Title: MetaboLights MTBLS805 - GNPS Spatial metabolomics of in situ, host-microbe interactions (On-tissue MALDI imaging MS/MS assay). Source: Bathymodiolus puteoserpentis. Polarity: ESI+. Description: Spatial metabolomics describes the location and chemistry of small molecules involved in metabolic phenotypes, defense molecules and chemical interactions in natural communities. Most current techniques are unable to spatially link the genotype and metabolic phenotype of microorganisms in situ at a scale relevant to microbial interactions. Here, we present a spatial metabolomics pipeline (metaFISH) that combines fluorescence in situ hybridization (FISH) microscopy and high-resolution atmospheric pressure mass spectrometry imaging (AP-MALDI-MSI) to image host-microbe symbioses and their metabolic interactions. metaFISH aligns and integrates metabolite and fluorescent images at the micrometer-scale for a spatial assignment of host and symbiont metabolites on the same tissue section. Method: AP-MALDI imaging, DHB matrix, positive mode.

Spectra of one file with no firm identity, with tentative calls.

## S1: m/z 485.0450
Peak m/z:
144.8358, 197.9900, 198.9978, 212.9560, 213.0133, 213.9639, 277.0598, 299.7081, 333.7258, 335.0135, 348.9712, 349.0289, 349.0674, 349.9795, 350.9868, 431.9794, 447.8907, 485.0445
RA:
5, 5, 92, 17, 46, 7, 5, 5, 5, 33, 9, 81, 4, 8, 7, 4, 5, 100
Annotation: Ranked ion formulas (unconfirmed): C17H19NaO13P+, score 0.18.

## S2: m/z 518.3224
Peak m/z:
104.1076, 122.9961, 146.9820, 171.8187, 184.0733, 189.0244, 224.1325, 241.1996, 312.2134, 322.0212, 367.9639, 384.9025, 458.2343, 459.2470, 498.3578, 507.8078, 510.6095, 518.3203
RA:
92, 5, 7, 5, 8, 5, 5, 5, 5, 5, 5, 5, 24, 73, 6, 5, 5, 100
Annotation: Tentatively the lipid LPC 16:0 (C24H50NO7P, [M+Na]+). Confidence 0.52.
Annotated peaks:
- 518.3203 = C24H50NNaO7P+ precursor
- 459.2470 = C21H41NaO7P+ (loss of C3H9N)
- 146.9820 = C2H5NaO4P+
- 104.1076 = C5H14NO+

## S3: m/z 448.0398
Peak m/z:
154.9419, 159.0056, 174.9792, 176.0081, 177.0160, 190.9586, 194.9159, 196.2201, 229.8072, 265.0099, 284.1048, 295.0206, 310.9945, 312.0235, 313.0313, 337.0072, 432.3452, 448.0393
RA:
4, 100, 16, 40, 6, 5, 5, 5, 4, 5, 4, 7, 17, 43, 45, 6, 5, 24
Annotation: Unassigned.

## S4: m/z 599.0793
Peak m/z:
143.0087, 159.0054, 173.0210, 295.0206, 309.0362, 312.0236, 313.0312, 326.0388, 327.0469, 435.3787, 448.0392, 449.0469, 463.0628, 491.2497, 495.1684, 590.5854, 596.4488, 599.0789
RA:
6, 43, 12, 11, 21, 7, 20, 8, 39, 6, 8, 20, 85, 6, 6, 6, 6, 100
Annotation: Best ion formula, uncertain: C29H20NaO13+. Confidence 0.55.
Annotated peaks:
- 599.0789 = C29H20NaO13+ precursor
- 463.0628 = C22H16NaO10+
- 449.0469 = C21H14NaO10+
- 327.0469 = C15H12NaO7+
- 313.0312 = C14H10NaO7+
- 309.0362 = C15H10NaO6+
- 295.0206 = C14H8NaO6+
- 173.0210 = C8H6NaO3+
- 159.0054 = C7H4NaO3+

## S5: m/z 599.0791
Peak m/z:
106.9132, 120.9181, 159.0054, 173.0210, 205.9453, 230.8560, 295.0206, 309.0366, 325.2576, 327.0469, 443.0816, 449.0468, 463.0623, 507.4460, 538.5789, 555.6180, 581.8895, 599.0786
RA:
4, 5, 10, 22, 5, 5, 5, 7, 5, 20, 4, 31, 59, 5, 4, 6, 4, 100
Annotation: Ranked ion formulas (unconfirmed): C24H24O16P+, score 0.40.

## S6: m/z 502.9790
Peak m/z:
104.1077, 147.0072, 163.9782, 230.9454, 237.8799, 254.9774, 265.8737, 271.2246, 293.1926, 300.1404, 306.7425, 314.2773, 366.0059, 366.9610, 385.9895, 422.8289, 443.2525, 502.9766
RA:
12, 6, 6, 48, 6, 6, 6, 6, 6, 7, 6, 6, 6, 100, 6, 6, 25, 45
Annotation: Likely inorganic or metal-containing ion. Confidence 0.80.

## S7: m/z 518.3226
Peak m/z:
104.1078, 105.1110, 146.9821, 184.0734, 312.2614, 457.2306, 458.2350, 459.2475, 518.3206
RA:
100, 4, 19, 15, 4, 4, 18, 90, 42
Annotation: Tentatively the lipid LPC 16:0 (C24H50NO7P, [M+Na]+). Confidence 0.69.
Annotated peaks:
- 518.3206 = C24H50NNaO7P+ precursor
- 459.2475 = C21H41NaO7P+ (loss of C3H9N)
- 146.9821 = C2H5NaO4P+
- 104.1078 = C5H14NO+

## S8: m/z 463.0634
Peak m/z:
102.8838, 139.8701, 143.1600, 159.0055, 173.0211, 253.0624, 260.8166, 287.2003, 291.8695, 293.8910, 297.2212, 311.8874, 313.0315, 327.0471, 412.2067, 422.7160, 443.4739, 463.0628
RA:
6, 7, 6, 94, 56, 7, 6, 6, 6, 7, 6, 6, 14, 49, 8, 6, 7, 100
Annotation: Ranked ion formulas (unconfirmed): C17H20O13P+, score 0.15.

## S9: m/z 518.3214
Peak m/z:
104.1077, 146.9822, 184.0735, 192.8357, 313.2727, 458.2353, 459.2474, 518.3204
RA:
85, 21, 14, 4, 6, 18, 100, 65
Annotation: Tentatively the lipid LPC 16:0 (C24H50NO7P, [M+Na]+). Confidence 0.69.
Annotated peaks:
- 518.3204 = C24H50NNaO7P+ precursor
- 459.2474 = C21H41NaO7P+ (loss of C3H9N)
- 146.9822 = C2H5NaO4P+
- 104.1077 = C5H14NO+

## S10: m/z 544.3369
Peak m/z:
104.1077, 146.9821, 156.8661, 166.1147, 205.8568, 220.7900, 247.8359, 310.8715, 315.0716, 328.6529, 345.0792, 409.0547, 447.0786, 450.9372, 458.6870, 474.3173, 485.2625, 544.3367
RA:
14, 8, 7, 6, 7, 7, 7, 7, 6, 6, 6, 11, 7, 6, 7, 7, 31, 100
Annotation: Tentatively the lipid LPC 18:1 (C26H52NO7P, [M+Na]+).

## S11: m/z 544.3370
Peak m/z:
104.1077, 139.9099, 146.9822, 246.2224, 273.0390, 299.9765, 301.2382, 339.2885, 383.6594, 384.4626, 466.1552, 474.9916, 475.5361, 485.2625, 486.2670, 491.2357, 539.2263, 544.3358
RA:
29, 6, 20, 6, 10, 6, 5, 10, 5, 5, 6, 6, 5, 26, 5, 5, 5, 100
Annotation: Likely the lipid LPC 18:1 (C26H52NO7P, [M+Na]+).

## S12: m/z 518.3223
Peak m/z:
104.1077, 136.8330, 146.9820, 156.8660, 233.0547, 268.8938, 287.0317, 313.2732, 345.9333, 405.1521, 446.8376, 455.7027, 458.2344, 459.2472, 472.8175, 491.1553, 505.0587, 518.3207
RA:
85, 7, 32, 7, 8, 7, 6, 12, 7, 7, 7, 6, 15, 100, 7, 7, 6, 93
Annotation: Tentatively the lipid LPC 16:0 (C24H50NO7P, [M+Na]+). Confidence 0.57.
Annotated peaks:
- 518.3207 = C24H50NNaO7P+ precursor
- 459.2472 = C21H41NaO7P+ (loss of C3H9N)
- 313.2732 = C19H37O3+
- 233.0547 = C7H15NaO5P+
- 146.9820 = C2H5NaO4P+
- 104.1077 = C5H14NO+

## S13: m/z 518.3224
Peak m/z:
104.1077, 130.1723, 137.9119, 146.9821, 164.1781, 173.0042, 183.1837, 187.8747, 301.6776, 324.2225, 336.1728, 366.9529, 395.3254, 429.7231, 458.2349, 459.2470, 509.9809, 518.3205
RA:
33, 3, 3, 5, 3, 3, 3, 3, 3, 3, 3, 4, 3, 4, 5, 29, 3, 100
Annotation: Tentatively the lipid LPC 16:0 (C24H50NO7P, [M+Na]+). Confidence 0.60.
Annotated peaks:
- 518.3205 = C24H50NNaO7P+ precursor
- 459.2470 = C21H41NaO7P+ (loss of C3H9N)
- 146.9821 = C2H5NaO4P+
- 104.1077 = C5H14NO+

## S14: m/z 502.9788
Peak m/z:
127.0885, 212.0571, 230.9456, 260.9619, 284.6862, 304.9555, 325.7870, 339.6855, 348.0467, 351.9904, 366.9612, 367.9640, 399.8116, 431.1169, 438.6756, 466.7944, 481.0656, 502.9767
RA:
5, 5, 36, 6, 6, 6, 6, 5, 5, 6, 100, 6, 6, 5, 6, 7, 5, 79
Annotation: Likely inorganic or metal-containing ion. Confidence 0.65.

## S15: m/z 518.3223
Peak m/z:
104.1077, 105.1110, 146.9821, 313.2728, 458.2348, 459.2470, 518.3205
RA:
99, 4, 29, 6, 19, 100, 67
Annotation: Tentatively the lipid LPC 16:0 (C24H50NO7P, [M+Na]+). Confidence 0.70.
Annotated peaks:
- 518.3205 = C24H50NNaO7P+ precursor
- 459.2470 = C21H41NaO7P+ (loss of C3H9N)
- 313.2728 = C19H37O3+
- 146.9821 = C2H5NaO4P+
- 104.1077 = C5H14NO+
